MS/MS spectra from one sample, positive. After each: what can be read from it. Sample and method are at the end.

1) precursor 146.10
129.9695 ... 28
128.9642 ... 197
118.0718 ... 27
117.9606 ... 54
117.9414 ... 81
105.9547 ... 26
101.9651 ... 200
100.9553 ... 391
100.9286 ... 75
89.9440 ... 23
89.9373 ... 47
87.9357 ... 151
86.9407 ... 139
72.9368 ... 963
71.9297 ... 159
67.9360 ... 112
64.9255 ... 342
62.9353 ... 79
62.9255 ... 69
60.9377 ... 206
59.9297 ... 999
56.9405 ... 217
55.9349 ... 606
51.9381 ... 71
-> Likely inorganic or metal-containing ion. Confidence 0.80. tR 1158 s.

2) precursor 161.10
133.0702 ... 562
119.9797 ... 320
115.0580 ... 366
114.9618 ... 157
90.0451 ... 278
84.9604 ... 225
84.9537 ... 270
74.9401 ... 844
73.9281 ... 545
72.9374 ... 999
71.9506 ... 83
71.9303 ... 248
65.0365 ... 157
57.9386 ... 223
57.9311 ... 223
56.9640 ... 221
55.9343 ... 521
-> Likely inorganic or metal-containing ion. This scan alone may not settle the call. Confidence 0.78. The spectrum may be mixed. tR 1158 s.

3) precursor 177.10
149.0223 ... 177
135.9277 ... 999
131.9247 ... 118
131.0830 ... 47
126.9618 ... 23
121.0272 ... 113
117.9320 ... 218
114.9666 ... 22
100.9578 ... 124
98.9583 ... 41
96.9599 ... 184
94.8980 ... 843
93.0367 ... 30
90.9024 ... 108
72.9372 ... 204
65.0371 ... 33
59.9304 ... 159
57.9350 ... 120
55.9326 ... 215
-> Likely inorganic or metal-containing ion. Confidence 0.80. tR 1158 s.

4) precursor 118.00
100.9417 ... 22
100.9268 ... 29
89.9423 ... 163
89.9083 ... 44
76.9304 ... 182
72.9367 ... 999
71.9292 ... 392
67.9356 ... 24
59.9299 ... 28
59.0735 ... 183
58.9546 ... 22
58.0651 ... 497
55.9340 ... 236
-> Likely inorganic or metal-containing ion. Confidence 0.80. tR 1159 s.

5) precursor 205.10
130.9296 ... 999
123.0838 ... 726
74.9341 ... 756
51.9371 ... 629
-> Likely inorganic or metal-containing ion. This scan alone may not settle the call. Confidence 0.78. tR 1159 s.

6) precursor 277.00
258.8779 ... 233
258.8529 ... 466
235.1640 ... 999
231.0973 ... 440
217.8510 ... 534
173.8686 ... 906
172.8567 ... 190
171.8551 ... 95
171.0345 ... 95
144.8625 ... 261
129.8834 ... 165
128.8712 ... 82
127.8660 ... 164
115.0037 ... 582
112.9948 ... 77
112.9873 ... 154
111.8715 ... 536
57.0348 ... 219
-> Likely inorganic or metal-containing ion. This scan alone may not settle the call. Confidence 0.78. tR 1159 s.

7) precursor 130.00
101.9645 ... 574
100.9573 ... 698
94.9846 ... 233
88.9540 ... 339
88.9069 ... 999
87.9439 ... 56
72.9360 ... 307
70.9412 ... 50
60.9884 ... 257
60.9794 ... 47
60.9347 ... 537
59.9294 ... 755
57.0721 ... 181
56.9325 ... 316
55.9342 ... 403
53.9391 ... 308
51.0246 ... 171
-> Likely inorganic or metal-containing ion. Confidence 0.80. tR 1159 s.

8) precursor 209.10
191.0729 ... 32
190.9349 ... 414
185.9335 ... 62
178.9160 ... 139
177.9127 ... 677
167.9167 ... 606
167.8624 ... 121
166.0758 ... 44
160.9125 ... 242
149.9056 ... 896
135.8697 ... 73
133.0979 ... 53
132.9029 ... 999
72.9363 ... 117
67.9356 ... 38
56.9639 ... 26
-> Likely inorganic or metal-containing ion. Confidence 0.80. tR 1159 s.

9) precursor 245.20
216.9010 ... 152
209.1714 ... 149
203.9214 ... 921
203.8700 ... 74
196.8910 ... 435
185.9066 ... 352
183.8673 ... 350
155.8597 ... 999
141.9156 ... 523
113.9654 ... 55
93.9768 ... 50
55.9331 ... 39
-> Likely inorganic or metal-containing ion. This scan alone may not settle the call. Confidence 0.78. tR 1159 s.

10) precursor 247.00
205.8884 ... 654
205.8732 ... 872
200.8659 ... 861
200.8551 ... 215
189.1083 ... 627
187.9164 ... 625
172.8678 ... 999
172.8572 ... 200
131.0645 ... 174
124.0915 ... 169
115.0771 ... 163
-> Likely inorganic or metal-containing ion. This scan alone may not settle the call. Confidence 0.78. tR 1159 s.

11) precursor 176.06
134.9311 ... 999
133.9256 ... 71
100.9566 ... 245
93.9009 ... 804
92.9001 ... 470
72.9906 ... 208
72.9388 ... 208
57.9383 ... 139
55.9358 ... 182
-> Likely inorganic or metal-containing ion. Confidence 0.80. tR 1160 s.

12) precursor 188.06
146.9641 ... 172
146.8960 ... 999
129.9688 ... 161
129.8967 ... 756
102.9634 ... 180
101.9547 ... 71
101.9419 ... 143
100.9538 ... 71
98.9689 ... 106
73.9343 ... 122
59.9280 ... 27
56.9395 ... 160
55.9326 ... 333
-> Likely inorganic or metal-containing ion. Confidence 0.80. tR 1160 s.

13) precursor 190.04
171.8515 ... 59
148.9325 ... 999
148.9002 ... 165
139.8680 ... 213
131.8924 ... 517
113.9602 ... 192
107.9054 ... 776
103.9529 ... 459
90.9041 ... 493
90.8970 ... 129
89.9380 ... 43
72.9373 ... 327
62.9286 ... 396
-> Likely inorganic or metal-containing ion. Confidence 0.80. tR 1160 s.

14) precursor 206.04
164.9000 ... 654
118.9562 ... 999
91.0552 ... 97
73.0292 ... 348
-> Likely inorganic or metal-containing ion. This scan alone may not settle the call. Confidence 0.78. tR 1160 s.

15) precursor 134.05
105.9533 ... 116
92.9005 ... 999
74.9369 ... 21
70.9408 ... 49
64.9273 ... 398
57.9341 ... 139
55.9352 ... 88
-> Likely inorganic or metal-containing ion. Confidence 0.80. tR 1160 s.

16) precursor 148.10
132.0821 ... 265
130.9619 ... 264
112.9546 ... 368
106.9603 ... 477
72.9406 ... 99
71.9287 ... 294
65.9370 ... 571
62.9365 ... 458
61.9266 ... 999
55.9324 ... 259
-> Likely inorganic or metal-containing ion. This scan alone may not settle the call. Confidence 0.78. tR 1160 s.

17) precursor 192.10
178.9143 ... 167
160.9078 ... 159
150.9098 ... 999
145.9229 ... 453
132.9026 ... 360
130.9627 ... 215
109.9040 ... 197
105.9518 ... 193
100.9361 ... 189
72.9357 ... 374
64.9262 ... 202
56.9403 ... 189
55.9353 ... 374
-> Likely inorganic or metal-containing ion. Confidence 0.80. tR 1160 s.

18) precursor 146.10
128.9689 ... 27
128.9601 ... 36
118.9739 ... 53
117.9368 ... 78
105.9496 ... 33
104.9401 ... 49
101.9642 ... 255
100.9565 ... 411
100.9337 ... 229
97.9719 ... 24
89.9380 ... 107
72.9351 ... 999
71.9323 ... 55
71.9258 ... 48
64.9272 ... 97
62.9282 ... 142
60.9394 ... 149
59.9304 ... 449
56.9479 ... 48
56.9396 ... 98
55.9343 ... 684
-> Likely inorganic or metal-containing ion. Confidence 0.80. tR 1161 s.

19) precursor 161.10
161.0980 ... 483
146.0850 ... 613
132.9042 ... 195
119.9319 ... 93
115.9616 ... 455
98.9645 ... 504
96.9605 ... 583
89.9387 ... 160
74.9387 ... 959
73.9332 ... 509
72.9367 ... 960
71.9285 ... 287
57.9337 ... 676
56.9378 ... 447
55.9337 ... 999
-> Likely inorganic or metal-containing ion. Confidence 0.80. tR 1161 s.

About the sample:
Species: Mus musculus
Mass spectrometer: ABI Sciex 5600 TripleTOF
This injection: material: serum; treatment: PCB126; genotype: wild type; chromatography: Reversed phase; ACQUITY UPLC BEH C18 (100 x 2.1mm,1.7um)
Data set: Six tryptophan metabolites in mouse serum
